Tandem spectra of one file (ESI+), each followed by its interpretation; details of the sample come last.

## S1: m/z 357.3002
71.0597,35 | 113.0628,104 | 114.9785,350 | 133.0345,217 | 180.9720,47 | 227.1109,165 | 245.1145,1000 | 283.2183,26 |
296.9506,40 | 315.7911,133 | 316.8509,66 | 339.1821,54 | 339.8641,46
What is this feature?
Ion formula C21H41O4+; adduct and structure open. This scan alone may not settle the call. Much of the strong signal is not assigned to this ion. tR 0.1 min.

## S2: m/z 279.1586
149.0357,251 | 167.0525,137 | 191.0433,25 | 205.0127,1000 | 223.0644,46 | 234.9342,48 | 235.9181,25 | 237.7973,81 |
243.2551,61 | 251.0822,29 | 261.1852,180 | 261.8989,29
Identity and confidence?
Ion formula probably C16H23O4+. This scan alone may not settle the call. Much of the strong signal is not assigned to this ion. tR 0.4 min.

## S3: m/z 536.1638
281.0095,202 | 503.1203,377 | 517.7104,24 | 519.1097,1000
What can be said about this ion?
Likely siloxane background ion. This scan alone may not settle the call. tR 0.3 min.

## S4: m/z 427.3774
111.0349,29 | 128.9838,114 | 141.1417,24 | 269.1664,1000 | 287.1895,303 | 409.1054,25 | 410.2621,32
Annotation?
Ion formula C26H51O4+; adduct and structure open. This scan alone may not settle the call. Much of the strong signal is not assigned to this ion. tR 0.3 min.

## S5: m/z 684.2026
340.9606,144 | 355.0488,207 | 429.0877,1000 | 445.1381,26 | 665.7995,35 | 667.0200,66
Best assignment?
Likely siloxane background ion. This scan alone may not settle the call. tR 0.4 min.

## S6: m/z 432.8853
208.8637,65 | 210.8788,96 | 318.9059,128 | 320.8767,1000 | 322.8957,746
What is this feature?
Likely inorganic or metal-containing ion. This scan alone may not settle the call. tR 0.1 min.

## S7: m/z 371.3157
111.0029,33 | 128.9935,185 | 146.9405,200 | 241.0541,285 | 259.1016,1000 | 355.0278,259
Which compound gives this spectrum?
Ion formula C22H43O4+; adduct and structure open. This scan alone may not settle the call. Much of the strong signal is not assigned to this ion. tR 0.2 min.

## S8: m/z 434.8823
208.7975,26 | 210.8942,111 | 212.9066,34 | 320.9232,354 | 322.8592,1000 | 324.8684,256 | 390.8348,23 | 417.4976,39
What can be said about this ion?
Likely inorganic or metal-containing ion. tR 0.5 min.

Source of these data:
Sample origin: Homo sapiens
MS platform: LTQ Orbitrap Velos
Sample: treatment: mock infection; extract: MPLEx chloroform/methanol, organic phase (lipids); strain: Calu-3; time: 0 h; method: lipidomics LC-MS/MS, positive mode, C18 column, LTQ Orbitrap Velos; material: cultured lung cells, lipid extract
Data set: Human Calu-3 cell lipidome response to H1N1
